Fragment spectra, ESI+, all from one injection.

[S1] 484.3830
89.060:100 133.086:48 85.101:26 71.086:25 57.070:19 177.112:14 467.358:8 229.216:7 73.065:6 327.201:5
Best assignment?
[M+NH4]+ of C24H50O8; a weak lead is CCCCCCCCCCOCCOCCOCCOCCOCCOCCOCCO or something close to it. Class: Organooxygen compounds. RT = 311 s.
Ranked candidates for C24H50O8 [M+NH4]+: CCCCCCCCCCOCCOCCOCCOCCOCCOCCOCCO, p=0.68; none of these, p=0.32
Peaks: 467.358 C24H51O8+; 327.201 C14H31O8+; 229.216 C14H29O2+; 177.112 C8H17O4+; 89.060 C4H9O2+; 85.101 C6H13+; 73.065 C4H9O+; 71.086 C5H11+; 57.070 C4H9+

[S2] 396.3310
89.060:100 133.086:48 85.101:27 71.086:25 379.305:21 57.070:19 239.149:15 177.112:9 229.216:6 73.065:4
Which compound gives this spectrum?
[M+NH4]+ of C20H42O6; a weak lead is 2-[2-[2-[2-(2-decoxyethoxy)ethoxy]ethoxy]ethoxy]ethanol, CCCCCCCCCCOCCOCCOCCOCCOCCO or something close to it. Class: Organooxygen compounds. RT = 312 s.
Ranked candidates for C20H42O6 [M+NH4]+: 2-[2-[2-[2-(2-decoxyethoxy)ethoxy]ethoxy]ethoxy]ethanol, CCCCCCCCCCOCCOCCOCCOCCOCCO, p=0.53; CCCCC(C)CCCCOCCOCCOCCOCCOCCO, p=0.06; CCCCCCC(C)CCOCCOCCOCCOCCOCCO, p=0.05; CC(C)CCCCCCCOCCOCCOCCOCCOCCO, p=0.04; CCCCCC(C)CCCOCCOCCOCCOCCOCCO, p=0.04; none of these, p=0.28
Peaks: 379.305 C20H43O6+; 239.149 C10H23O6+; 177.112 C8H17O4+; 89.060 C4H9O2+; 85.101 C6H13+; 73.065 C4H9O+; 71.086 C5H11+; 57.070 C4H9+

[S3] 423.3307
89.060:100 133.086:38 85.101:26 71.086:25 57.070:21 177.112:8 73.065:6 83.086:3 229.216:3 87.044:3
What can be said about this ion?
[M+H]+ of C22H46O7; a weak lead is CCCCCCCCCCOCCOCCOCCOCCOCCOCCO or something close to it. RT = 312 s.
Ranked candidates for C22H46O7 [M+H]+: CCCCCCCCCCOCCOCCOCCOCCOCCOCCO, p=0.60; none of these, p=0.40
Peaks: 177.112 C8H17O4+; 89.060 C4H9O2+; 85.101 C6H13+; 73.065 C4H9O+; 71.086 C5H11+; 57.070 C4H9+

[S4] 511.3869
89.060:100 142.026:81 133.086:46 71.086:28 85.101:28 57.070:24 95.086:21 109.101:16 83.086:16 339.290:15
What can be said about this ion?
Likely formula C26H54O9 ([M+H]+, ion C26H55O9+). Class: Organooxygen compounds. RT = 312 s.
Ranked candidates for C26H54O9 [M+H]+: CCCCCCCCCCOCCOCCOCCOCCOCCOCCOCCOCCO, p=0.43; none of these, p=0.57
Peaks: 142.026 C6H6O4+•; 109.101 C8H13+; 95.086 C7H11+; 89.060 C4H9O2+; 85.101 C6H13+; 83.086 C6H11+; 71.086 C5H11+; 57.070 C4H9+

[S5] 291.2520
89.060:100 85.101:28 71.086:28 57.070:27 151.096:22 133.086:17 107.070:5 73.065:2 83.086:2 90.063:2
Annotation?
[M+H]+ of C16H34O4; a weak lead is 2-[2-(2-decoxyethoxy)ethoxy]ethanol, CCCCCCCCCCOCCOCCOCCO or something close to it. RT = 313 s.
Ranked candidates for C16H34O4 [M+H]+: 2-[2-(2-decoxyethoxy)ethoxy]ethanol, CCCCCCCCCCOCCOCCOCCO, p=0.54; 2-[2-(2-decan-2-yloxyethoxy)ethoxy]ethanol, CCCCCCCCC(C)OCCOCCOCCO, p=0.04; none of these, p=0.42
Peaks: 151.096 C6H15O4+; 107.070 C4H11O3+; 85.101 C6H13+; 71.086 C5H11+; 57.070 C4H9+

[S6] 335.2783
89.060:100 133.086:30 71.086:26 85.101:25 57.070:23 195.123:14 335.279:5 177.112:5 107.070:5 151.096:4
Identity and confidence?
[M+H]+ of C18H38O5; a weak lead is 2-[2-[2-(2-decoxyethoxy)ethoxy]ethoxy]ethanol, CCCCCCCCCCOCCOCCOCCOCCO or something close to it. Class: Organooxygen compounds. RT = 313 s.
Ranked candidates for C18H38O5 [M+H]+: 2-[2-[2-(2-decoxyethoxy)ethoxy]ethoxy]ethanol, CCCCCCCCCCOCCOCCOCCOCCO, p=0.70; none of these, p=0.30
Peaks: 335.279 precursor; 195.123 C8H19O5+; 151.096 C6H15O4+; 107.070 C4H11O3+; 85.101 C6H13+; 71.086 C5H11+; 57.070 C4H9+

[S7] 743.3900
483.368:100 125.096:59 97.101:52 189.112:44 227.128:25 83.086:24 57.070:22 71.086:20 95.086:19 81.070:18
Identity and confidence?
Low-mass fragments fit 97.101 C7H13+, 95.086 C7H11+, 83.086 C6H11+, 81.070 C6H9+, 71.086 C5H11+, 57.070 C4H9+. Tentative formulas, best first: C30H63O20+ (score 0.21, explains 97%). RT = 313 s

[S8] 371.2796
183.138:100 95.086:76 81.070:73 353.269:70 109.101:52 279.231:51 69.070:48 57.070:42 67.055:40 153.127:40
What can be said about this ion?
A weak lead: MG 18:2;O, C21H38O5, [M+H]+. RT = 314 s.
Peaks: 353.269 C21H37O4+; 279.231 C18H31O2+; 183.138 C11H19O2+; 153.127 C10H17O+; 109.101 C8H13+; 95.086 C7H11+; 81.070 C6H9+; 69.070 C5H9+; 67.055 C5H7+; 57.070 C4H9+

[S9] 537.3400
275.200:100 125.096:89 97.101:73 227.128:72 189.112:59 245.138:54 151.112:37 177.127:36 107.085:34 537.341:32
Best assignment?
Tentative formulas, best first: C30H49O8+ (score 0.74, explains 100%); C28H50NaO8+ (score 0.12, explains 100%). If right, neutral C30H48O8, [M+H]+. Assuming C30H49O8+: fragments: 275.200 C18H27O2+, 245.138 C12H21O5+, 227.128 C12H19O4+, 189.112 C9H17O4+, 177.127 C12H17O+, 151.112 C10H15O+, 107.085 C8H11+, 97.101 C7H13+. RT = 314 s

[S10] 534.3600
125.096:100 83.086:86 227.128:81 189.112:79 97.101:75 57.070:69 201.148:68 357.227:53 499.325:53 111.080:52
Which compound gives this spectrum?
Likely formula C27H48O9 ([M+NH4]+, ion C27H52NO9+). This scan alone may not settle the call. RT = 314 s.
Peaks: 499.325 C27H47O8+; 357.227 C19H33O6+; 227.128 C12H19O4+; 201.148 C11H21O3+; 189.112 C9H17O4+; 111.080 C7H11O+; 97.101 C7H13+; 83.086 C6H11+; 57.070 C4H9+

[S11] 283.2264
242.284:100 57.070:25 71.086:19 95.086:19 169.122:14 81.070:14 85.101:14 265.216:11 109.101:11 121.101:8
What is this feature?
Ion formula C17H31O3+; adduct and structure open. This scan alone may not settle the call. RT = 315 s.
Peaks: 265.216 C17H29O2+; 169.122 C10H17O2+; 109.101 C8H13+; 95.086 C7H11+; 85.101 C6H13+; 81.070 C6H9+; 71.086 C5H11+; 57.070 C4H9+

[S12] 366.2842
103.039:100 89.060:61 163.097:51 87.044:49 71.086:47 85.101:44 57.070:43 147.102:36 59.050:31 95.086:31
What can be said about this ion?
[M+NH4]+ of C18H36O6; a weak lead is 2-[2-[2-(2-decoxyethoxy)ethoxy]ethoxy]acetic acid, CCCCCCCCCCOCCOCCOCCOCC(=O)O or something close to it. RT = 315 s.
Ranked candidates for C18H36O6 [M+NH4]+: 2-[2-[2-(2-decoxyethoxy)ethoxy]ethoxy]acetic acid, CCCCCCCCCCOCCOCCOCCOCC(=O)O, p=0.38; none of these, p=0.62
Peaks: 163.097 C7H15O4+; 147.102 C7H15O3+; 103.039 C4H7O3+; 95.086 C7H11+; 89.060 C4H9O2+; 87.044 C4H7O2+; 85.101 C6H13+; 71.086 C5H11+; 59.050 C3H7O+; 57.070 C4H9+

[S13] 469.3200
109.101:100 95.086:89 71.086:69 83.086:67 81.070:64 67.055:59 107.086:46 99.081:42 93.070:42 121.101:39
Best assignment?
Low-mass fragments fit 109.101 C8H13+, 107.086 C8H11+, 95.086 C7H11+, 93.070 C7H9+, 83.086 C6H11+, 81.070 C6H9+, 71.086 C5H11+, 67.055 C5H7+. RT = 316 s

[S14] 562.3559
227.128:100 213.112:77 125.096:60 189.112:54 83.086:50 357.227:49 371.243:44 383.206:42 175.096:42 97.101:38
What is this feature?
Best ion formula, uncertain: C28H52NO10+. RT = 316 s.
Peaks: 371.243 C20H35O6+; 357.227 C19H33O6+; 227.128 C12H19O4+; 213.112 C11H17O4+; 189.112 C9H17O4+; 175.096 C8H15O4+; 97.101 C7H13+; 83.086 C6H11+

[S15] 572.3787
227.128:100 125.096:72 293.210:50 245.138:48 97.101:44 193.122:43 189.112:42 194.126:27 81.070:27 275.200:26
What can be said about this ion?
Likely formula C30H50O9 ([M+NH4]+, ion C30H54NO9+). This scan alone may not settle the call. RT = 316 s.
Peaks: 293.210 C18H29O3+; 275.200 C18H27O2+; 245.138 C12H21O5+; 227.128 C12H19O4+; 193.122 C12H17O2+; 189.112 C9H17O4+; 97.101 C7H13+; 81.070 C6H9+

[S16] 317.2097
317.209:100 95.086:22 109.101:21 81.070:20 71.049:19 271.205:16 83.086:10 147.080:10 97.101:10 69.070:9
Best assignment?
Ion formula C20H29O3+; adduct and structure open. Class: Prenol lipids. This scan alone may not settle the call. RT = 317 s.
Peaks: 317.209 precursor; 271.205 C19H27O+; 147.080 C10H11O+; 109.101 C8H13+; 97.101 C7H13+; 95.086 C7H11+; 83.086 C6H11+; 81.070 C6H9+; 71.049 C4H7O+; 69.070 C5H9+

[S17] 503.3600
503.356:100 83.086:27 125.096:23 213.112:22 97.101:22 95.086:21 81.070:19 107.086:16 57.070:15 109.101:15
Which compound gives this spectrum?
Low-mass fragments fit 109.101 C8H13+, 107.086 C8H11+, 97.101 C7H13+, 95.086 C7H11+, 83.086 C6H11+, 81.070 C6H9+, 57.070 C4H9+. Tentative formulas, best first: C27H51O8+ (score 0.18, explains 100%). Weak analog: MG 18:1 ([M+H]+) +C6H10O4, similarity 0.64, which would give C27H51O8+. RT = 317 s

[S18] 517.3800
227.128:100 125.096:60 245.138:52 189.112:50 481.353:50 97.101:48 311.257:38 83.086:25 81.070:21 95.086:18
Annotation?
Low-mass fragments fit 97.101 C7H13+, 95.086 C7H11+, 83.086 C6H11+, 81.070 C6H9+. RT = 317 s

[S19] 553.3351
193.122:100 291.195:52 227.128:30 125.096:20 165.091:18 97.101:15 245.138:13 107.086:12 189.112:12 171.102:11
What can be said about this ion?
Best ion formula, uncertain: C28H50NaO9+. RT = 318 s.
Peaks: 245.138 C12H21O5+; 227.128 C12H19O4+; 193.122 C12H17O2+; 189.112 C9H17O4+; 171.102 C9H15O3+; 165.091 C10H13O2+; 107.086 C8H11+; 97.101 C7H13+

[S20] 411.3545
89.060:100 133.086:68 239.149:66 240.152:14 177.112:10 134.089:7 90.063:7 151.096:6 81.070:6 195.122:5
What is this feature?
Low-mass fragments fit 89.060 C4H9O2+, 81.070 C6H9+. Possible markers: 89.060 (polyethylene glycol unit). RT = 319 s

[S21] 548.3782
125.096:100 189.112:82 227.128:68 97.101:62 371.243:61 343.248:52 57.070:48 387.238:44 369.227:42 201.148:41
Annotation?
Best ion formula, uncertain: C28H54NO9+. RT = 319 s.
Peaks: 387.238 C20H35O7+; 371.243 C20H35O6+; 343.248 C19H35O5+; 227.128 C12H19O4+; 201.148 C11H21O3+; 189.112 C9H17O4+; 97.101 C7H13+; 57.070 C4H9+

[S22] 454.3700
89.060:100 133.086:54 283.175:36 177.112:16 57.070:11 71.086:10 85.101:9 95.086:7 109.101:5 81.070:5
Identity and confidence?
[M+NH4]+ of C23H48O7; a weak lead is CCCCCCCCCCCOCCOCCOCCOCCOCCOCCO or something close to it. Class: Organooxygen compounds. RT = 319 s.
Ranked candidates for C23H48O7 [M+NH4]+: CCCCCCCCCCCOCCOCCOCCOCCOCCOCCO, p=0.63; none of these, p=0.37
Peaks: 283.175 C12H27O7+; 177.112 C8H17O4+; 109.101 C8H13+; 95.086 C7H11+; 89.060 C4H9O2+; 85.101 C6H13+; 81.070 C6H9+; 71.086 C5H11+; 57.070 C4H9+

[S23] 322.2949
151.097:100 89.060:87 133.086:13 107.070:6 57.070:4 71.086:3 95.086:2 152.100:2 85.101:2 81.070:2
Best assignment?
Likely 2-[2-(2-undecoxyethoxy)ethoxy]ethanol, CCCCCCCCCCCOCCOCCOCCO or a close isomer (C17H36O4, [M+NH4]+). Class: Organooxygen compounds. RT = 320 s.
Ranked candidates for C17H36O4 [M+NH4]+: 2-[2-(2-undecoxyethoxy)ethoxy]ethanol, CCCCCCCCCCCOCCOCCOCCO, p=0.71; none of these, p=0.29
Peaks: 151.097 C6H15O4+; 107.070 C4H11O3+

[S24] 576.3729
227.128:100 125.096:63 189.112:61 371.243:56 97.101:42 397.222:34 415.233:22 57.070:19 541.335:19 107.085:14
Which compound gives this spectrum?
Best ion formula, uncertain: C29H54NO10+. RT = 320 s.
Peaks: 541.335 C29H49O9+; 415.233 C21H35O8+; 371.243 C20H35O6+; 227.128 C12H19O4+; 189.112 C9H17O4+; 107.085 C8H11+; 97.101 C7H13+; 57.070 C4H9+

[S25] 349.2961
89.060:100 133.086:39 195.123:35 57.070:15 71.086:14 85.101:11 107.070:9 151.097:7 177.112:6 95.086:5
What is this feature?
[M+H]+ of C19H40O5; a weak lead is 2-[2-[2-(2-undecoxyethoxy)ethoxy]ethoxy]ethanol, CCCCCCCCCCCOCCOCCOCCOCCO or something close to it. RT = 321 s.
Ranked candidates for C19H40O5 [M+H]+: 2-[2-[2-(2-undecoxyethoxy)ethoxy]ethoxy]ethanol, CCCCCCCCCCCOCCOCCOCCOCCO, p=0.54; 2-[2-[2-[2-(3-methyldecoxy)ethoxy]ethoxy]ethoxy]ethanol, CCCCCCCC(C)CCOCCOCCOCCOCCO, p=0.05; none of these, p=0.41
Peaks: 195.123 C8H19O5+; 151.097 C6H15O4+; 107.070 C4H11O3+; 95.086 C7H11+; 85.101 C6H13+; 71.086 C5H11+; 57.070 C4H9+

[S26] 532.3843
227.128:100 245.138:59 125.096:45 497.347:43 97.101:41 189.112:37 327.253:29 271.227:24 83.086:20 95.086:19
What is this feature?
Best ion formula, uncertain: C28H54NO8+. RT = 321 s.
Peaks: 497.347 C28H49O7+; 327.253 C19H35O4+; 271.227 C16H31O3+; 245.138 C12H21O5+; 227.128 C12H19O4+; 189.112 C9H17O4+; 97.101 C7H13+; 95.086 C7H11+; 83.086 C6H11+

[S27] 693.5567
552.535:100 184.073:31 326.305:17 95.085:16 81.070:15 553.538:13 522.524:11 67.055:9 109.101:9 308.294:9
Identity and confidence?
Best ion formula, uncertain: C37H78N2O7P+. This scan alone may not settle the call. RT = 321 s.
Peaks: 552.535 C35H70NO3+; 522.524 C34H68NO2+; 326.305 C20H40NO2+; 308.294 C20H38NO+; 184.073 C5H15NO4P+; 109.101 C8H13+; 95.085 C7H11+; 81.070 C6H9+; 67.055 C5H7+

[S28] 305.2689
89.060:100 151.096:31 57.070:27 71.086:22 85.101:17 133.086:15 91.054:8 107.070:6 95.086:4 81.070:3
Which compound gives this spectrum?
[M+H]+ of C17H36O4; a weak lead is 2-[2-(2-undecoxyethoxy)ethoxy]ethanol, CCCCCCCCCCCOCCOCCOCCO or something close to it. Class: Organooxygen compounds. RT = 321 s.
Ranked candidates for C17H36O4 [M+H]+: 2-[2-(2-undecoxyethoxy)ethoxy]ethanol, CCCCCCCCCCCOCCOCCOCCO, p=0.70; 2-[2-[2-(2-methyldecoxy)ethoxy]ethoxy]ethanol, CCCCCCCCC(C)COCCOCCOCCO, p=0.04; none of these, p=0.26
Peaks: 151.096 C6H15O4+; 107.070 C4H11O3+; 91.054 C7H7+; 85.101 C6H13+; 71.086 C5H11+; 57.070 C4H9+

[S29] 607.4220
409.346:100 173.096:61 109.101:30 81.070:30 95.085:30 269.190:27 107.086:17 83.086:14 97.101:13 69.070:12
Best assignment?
Likely formula C35H58O8 ([M+H]+, ion C35H59O8+). RT = 322 s.
Peaks: 409.346 C29H45O+; 269.190 C19H25O+; 173.096 C12H13O+; 109.101 C8H13+; 107.086 C8H11+; 97.101 C7H13+; 95.085 C7H11+; 83.086 C6H11+; 81.070 C6H9+; 69.070 C5H9+

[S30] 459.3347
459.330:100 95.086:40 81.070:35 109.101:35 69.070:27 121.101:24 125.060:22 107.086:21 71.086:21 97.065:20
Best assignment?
Low-mass fragments fit 109.101 C8H13+, 107.086 C8H11+, 95.086 C7H11+, 81.070 C6H9+, 71.086 C5H11+, 69.070 C5H9+. RT = 322 s

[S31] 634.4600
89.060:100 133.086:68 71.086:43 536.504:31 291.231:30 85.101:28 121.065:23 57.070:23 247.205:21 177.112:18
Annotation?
Low-mass fragments fit 89.060 C4H9O2+, 85.101 C6H13+, 71.086 C5H11+, 57.070 C4H9+. Possible markers: 89.060 (polyethylene glycol unit). RT = 323 s

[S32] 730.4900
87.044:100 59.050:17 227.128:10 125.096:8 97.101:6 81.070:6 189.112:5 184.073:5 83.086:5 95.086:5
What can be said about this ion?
Low-mass fragments fit 97.101 C7H13+, 87.044 C4H7O2+, 81.070 C6H9+, 59.050 C3H7O+. Tentative formulas, best first: C42H68NO9+ (score 0.26, explains 100%). RT = 323 s

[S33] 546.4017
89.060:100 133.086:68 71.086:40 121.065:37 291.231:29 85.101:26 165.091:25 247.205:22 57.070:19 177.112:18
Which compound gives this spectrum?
[M+NH4]+ of C29H52O8; best candidate, uncertain: CCCCCCCCCc1ccc(OCCOCCOCCOCCOCCOCCOCCO)cc1. Class: Phenol ethers. RT = 323 s.
Ranked candidates for C29H52O8 [M+NH4]+: CCCCCCCCCc1ccc(OCCOCCOCCOCCOCCOCCOCCO)cc1, p=0.52; CCCCCCC(C)(C)c1ccc(OCCOCCOCCOCCOCCOCCOCCO)cc1, p=0.09; CCC(C)CCC(CC)c1ccc(OCCOCCOCCOCCOCCOCCOCCO)cc1, p=0.04; none of these, p=0.35
Peaks: 291.231 C19H31O2+; 247.205 C17H27O+; 165.091 C10H13O2+; 121.065 C8H9O+; 85.101 C6H13+; 71.086 C5H11+; 57.070 C4H9+

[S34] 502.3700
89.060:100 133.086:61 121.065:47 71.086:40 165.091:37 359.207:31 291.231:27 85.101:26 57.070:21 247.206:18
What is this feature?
[M+NH4]+ of C27H48O7; a weak lead is CCCCCCCCCc1ccc(OCCOCCOCCOCCOCCOCCO)cc1 or something close to it. Class: Benzene and substituted derivatives. RT = 324 s.
Ranked candidates for C27H48O7 [M+NH4]+: CCCCCCC(C)(C)c1ccc(OCCOCCOCCOCCOCCOCCO)cc1, p=0.21; CCCCCCCCCc1ccc(OCCOCCOCCOCCOCCOCCO)cc1, p=0.14; none of these, p=0.65
Peaks: 359.207 C18H31O7+; 247.206 C17H27O+; 165.091 C10H13O2+; 121.065 C8H9O+; 85.101 C6H13+; 71.086 C5H11+; 57.070 C4H9+

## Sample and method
Organism: Homo sapiens
Instrument: Q Exactive
Study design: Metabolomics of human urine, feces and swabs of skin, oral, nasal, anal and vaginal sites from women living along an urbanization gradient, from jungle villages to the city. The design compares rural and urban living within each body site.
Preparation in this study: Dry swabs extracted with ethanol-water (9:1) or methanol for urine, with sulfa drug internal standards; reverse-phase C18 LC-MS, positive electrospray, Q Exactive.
Sample metadata: method: C18 positive ESI, Q Exactive; clinical group: healthy; extract: ethanol-water (9:1); material: anal region
Data set: Amerindians UrbanizationGradient
Tags: feces, urine, skin, urban
Accession: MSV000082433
